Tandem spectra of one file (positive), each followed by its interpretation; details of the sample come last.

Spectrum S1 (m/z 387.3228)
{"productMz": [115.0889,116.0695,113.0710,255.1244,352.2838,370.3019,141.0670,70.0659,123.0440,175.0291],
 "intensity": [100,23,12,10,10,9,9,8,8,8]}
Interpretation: Ion formula C21H43N2O4+; adduct and structure open. Much of the strong signal is not assigned to this ion. Retention 342 s.

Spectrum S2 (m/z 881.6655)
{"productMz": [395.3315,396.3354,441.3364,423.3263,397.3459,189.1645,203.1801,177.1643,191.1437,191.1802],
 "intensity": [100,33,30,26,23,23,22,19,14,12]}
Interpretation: Fragment formulas: 441.3364 C29H45O3+, 423.3263 C29H43O2+, 395.3315 C28H43O+. Ion formula probably C58H89O6+. Confidence 0.86. Retention 459 s.
Candidates for C29H44O3 [2M+H]+, with the chance of each: CC1C(=O)CCC2(C)C1CCC1(C)C2CC=C2C3CC(C)(C)CCC3(C(=O)O)CCC21C: 0.21 | C=C1CCC2(C(=O)O)CCC3(C)C(=CCC4C5(C)CCC(O)C(C)C5CCC43C)C2C1C: 0.05 | other: 0.74

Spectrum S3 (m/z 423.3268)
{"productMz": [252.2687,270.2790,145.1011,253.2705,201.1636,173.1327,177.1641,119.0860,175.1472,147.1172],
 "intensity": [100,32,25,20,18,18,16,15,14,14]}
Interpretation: Ion formula probably C27H44NaO2+. This ion alone may not settle the call. Confidence 0.88. Retention 371 s.

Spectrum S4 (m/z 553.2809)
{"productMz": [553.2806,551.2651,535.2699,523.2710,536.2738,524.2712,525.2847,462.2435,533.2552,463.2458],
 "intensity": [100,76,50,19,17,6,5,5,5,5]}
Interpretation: Mass differences fit H2O to 535.2699, CH2O to 523.2710. No confident formula. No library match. Retention 472 s.

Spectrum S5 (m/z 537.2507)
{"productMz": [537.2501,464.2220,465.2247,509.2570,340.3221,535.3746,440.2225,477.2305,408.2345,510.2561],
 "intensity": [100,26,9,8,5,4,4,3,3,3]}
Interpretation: Mass differences fit CO to 509.2570, C2H4O2 to 477.2305. Ion C32H33N4O4+, likely [M+H]+ of C32H32N4O4; structure open. Class: Tetrapyrroles and derivatives. Confidence 0.78. Retention 446 s.
Candidates for C32H32N4O4 [M+H]+, with the chance of each: C=Cc1c(C)c2cc3nc(cc4[nH]c(cc5nc(cc1[nH]2)C(C)=C5CC)c(C)c4C(=O)O)C(CCC(=O)O)=C3C: 0.10 | CCC1=C(C)C2=CC3=NC(=CC4=NC(=CC5=NC(=CC1=N2)C(C)=C5)C(C)=C4CCC(=O)O)C(CCC(=O)O)=C3C: 0.06 | other: 0.84

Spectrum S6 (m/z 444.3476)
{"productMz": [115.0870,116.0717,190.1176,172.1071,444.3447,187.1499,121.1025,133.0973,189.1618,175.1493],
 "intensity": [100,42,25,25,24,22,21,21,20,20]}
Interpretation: Ion C23H46N3O5+, likely [M+H]+ of C23H45N3O5; structure open. Class: Carboxylic acids and derivatives. A better scan would help confirm this. Confidence 0.90. Retention 335 s.
Candidates for C23H45N3O5 [M+H]+, with the chance of each: CCCCCCCCCCCCCC(O)CC(=O)NCC(=O)NC(CCCN)C(=O)O (in silico): 0.17 | other: 0.83

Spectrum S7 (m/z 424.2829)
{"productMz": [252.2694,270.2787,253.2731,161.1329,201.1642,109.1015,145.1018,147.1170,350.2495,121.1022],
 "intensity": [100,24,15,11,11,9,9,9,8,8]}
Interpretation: Likely the lipid LPE O-15:1 (C20H42NO6P, [M+H]+). A better scan would help confirm this. Confidence 0.83. Retention 372 s.

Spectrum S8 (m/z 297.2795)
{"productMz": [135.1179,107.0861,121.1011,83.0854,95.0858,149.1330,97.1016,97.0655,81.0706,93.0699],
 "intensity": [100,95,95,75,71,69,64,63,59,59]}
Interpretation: Fragment formulas: 149.1330 C11H17+, 135.1179 C10H15+, 121.1011 C9H13+, 107.0861 C8H11+, 95.0858 C7H11+, 83.0854 C6H11+. A weak lead: FA 18:1 methyl ester, C19H36O2, [M+H]+. Confidence 0.54. Retention 473 s.

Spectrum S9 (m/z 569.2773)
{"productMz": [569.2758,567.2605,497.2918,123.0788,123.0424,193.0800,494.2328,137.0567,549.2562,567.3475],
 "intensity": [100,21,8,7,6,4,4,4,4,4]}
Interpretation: No confident formula. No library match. Retention 374 s.

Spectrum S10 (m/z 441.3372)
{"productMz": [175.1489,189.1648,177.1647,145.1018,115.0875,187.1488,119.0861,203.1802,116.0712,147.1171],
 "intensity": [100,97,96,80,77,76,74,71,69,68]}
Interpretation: Fragments with one fitting formula: 145.1018 C11H13+, 119.0861 C9H11+, 116.0712 C5H10NO2+, 115.0875 C5H11N2O+. No confident formula. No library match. Retention 338 s.

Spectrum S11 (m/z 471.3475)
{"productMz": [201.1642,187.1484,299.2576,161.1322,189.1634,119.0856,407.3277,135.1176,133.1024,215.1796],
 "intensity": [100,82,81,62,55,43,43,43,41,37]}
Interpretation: Ion formula probably C30H47O4+. A better scan would help confirm this. Confidence 0.79. Retention 377 s.

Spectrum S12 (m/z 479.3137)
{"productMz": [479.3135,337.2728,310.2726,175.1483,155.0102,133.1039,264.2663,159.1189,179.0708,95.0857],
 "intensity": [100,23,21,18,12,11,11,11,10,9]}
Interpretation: Ion C29H44NaO4+, likely [M+Na]+ of C29H44O4; structure open. This ion alone may not settle the call. Confidence 0.74. Retention 390 s.

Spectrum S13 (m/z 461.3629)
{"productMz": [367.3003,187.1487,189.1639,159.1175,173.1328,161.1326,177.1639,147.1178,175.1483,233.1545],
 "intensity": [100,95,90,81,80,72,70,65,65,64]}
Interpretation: Ion C29H49O4+, likely [M+H]+ of C29H48O4; structure open. Confidence 0.76. Retention 359 s.

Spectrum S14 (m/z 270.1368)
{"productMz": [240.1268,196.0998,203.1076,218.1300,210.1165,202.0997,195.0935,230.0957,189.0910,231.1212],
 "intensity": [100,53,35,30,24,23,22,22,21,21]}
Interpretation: Mass differences fit CH2O to 240.1268, C2H4O2 to 210.1165. No confident formula. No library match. Retention 470 s.

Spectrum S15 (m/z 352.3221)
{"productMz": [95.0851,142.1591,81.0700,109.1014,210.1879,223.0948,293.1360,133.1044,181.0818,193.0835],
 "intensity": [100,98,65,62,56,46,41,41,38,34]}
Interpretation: Assigned ions: 210.1879 C13H24NO+, 142.1591 C9H20N+, 109.1014 C8H13+, 95.0851 C7H11+, 81.0700 C6H9+. Ion formula probably C22H42NO2+. Confidence 0.86. Retention 450 s.

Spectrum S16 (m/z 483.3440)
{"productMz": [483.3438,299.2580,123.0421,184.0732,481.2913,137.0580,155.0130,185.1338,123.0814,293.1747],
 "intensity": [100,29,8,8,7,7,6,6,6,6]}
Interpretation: Ion C29H48NaO4+, likely [M+Na]+ of C29H48O4; structure open. This ion alone may not settle the call. Confidence 0.71. Retention 360 s.

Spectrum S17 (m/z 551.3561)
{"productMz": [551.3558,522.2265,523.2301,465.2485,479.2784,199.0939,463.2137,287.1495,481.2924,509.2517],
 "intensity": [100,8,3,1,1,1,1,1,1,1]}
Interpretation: Ion C29H52NaO8+, likely [M+Na]+ of C29H52O8; structure open. Retention 420 s.

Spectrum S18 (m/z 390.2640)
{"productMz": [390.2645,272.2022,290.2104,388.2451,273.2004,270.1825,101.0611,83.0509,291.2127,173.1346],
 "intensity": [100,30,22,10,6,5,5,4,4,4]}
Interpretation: Ion C23H36NO4+, likely [M+H]+ of C23H35NO4; structure open. Confidence 0.76. Retention 269 s.

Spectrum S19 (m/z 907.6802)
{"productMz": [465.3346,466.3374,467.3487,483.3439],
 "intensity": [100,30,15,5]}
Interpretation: Ion formula probably C58H92NaO6+. Confidence 0.83. Retention 395 s.

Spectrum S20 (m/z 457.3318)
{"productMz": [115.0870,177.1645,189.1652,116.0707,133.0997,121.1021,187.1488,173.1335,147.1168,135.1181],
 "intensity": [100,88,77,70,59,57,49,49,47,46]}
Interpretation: Ion C29H45O4+, likely [M+H]+ of C29H44O4; structure open. Confidence 0.77. Retention 349 s.

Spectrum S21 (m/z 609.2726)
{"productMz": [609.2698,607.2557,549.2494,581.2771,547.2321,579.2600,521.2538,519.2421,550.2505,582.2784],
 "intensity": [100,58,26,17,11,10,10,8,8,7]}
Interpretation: Mass differences fit CO to 581.2771, CH2O to 579.2600, C2H4O2 to 549.2494. No confident formula. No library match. Retention 454 s.

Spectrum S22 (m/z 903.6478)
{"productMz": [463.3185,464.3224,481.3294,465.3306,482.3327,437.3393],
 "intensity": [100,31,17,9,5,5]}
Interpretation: Ion formula probably C58H88NaO6+. Confidence 0.60. Retention 461 s.

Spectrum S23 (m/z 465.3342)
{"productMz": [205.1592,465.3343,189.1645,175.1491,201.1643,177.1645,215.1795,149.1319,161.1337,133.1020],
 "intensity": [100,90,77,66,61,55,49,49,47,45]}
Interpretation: Main product ions: 205.1592 C14H21O+, 189.1645 C14H21+. Ion C29H46NaO3+, likely [M+Na]+ of C29H46O3; structure open. Confidence 0.84. Retention 394 s.

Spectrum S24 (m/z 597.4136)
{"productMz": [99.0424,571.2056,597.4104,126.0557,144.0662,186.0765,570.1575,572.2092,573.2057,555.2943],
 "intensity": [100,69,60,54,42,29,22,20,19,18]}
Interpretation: Ion formula probably C35H58NaO6+. A better scan would help confirm this. Much of the strong signal is not assigned to this ion. Retention 443 s.

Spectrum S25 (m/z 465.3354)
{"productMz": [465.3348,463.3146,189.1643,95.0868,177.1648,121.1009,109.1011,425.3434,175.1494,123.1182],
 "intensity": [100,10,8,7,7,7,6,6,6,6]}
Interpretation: Ion formula probably C29H46NaO3+. This ion alone may not settle the call. Confidence 0.72. Retention 453 s.

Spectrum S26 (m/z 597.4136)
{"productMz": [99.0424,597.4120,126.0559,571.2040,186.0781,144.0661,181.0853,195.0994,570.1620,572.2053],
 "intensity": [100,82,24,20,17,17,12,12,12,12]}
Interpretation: Ion formula probably C35H58NaO6+. A better scan would help confirm this. Retention 444 s.

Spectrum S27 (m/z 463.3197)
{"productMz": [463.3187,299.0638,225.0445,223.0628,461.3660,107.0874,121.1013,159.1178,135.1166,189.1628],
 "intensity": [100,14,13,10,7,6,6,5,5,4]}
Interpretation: Fragments with one fitting formula: 159.1178 C12H15+, 107.0874 C8H11+. No confident formula. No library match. Retention 460 s.

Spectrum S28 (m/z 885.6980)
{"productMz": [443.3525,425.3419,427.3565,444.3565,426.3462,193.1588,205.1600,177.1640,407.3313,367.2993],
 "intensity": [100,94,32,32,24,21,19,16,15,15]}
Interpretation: Main product ions: 443.3525 C29H47O3+, 427.3565 C29H47O2+, 425.3419 C29H45O2+, 193.1588 C13H21O+. Ion formula probably C58H93O6+. Confidence 0.78. Retention 392 s.

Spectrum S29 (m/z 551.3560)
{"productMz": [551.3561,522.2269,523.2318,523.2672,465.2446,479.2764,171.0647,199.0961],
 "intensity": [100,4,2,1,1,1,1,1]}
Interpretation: Ion formula C29H52NaO8+; adduct and structure open. A better scan would help confirm this. Retention 422 s.

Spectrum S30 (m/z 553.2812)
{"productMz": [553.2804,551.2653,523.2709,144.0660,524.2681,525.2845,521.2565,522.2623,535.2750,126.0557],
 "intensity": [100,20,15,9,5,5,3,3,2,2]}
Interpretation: Mass differences fit H2O to 535.2750, CO to 525.2845, CH2O to 523.2709, CH4O to 521.2565. Ion formula probably C30H42NaO8+. A better scan would help confirm this. Retention 405 s.

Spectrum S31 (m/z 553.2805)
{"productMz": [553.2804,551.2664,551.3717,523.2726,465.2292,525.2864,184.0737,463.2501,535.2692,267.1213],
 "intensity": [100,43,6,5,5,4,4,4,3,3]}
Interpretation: Mass differences fit CO to 525.2864, CH2O to 523.2726. Ion formula probably C30H42NaO8+. A better scan would help confirm this. Retention 449 s.

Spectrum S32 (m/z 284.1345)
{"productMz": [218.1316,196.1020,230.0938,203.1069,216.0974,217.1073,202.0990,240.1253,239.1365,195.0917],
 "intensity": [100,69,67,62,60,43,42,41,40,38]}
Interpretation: No confident formula. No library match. Retention 467 s.

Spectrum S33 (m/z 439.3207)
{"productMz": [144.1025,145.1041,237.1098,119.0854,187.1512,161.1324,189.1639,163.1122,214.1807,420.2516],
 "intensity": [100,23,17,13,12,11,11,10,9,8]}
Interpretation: Ion formula C29H43O3+; adduct and structure open. This ion alone may not settle the call. Much of the strong signal is not assigned to this ion. Retention 301 s.

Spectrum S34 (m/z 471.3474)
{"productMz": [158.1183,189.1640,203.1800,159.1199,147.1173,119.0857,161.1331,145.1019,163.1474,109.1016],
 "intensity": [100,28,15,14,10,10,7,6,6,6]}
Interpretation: Ion formula C30H47O4+; adduct and structure open. Much of the strong signal is not assigned to this ion. Retention 279 s.

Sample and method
Species: Ceratotherium simum simum
Acquired on: maXis
Preparation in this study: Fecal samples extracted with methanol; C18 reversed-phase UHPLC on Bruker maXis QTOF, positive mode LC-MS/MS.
Material: feces
Method: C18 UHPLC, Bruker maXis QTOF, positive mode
Extract: methanol
Dataset: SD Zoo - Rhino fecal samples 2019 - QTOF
Tags: rhino, transition, fecal metabolome
MassIVE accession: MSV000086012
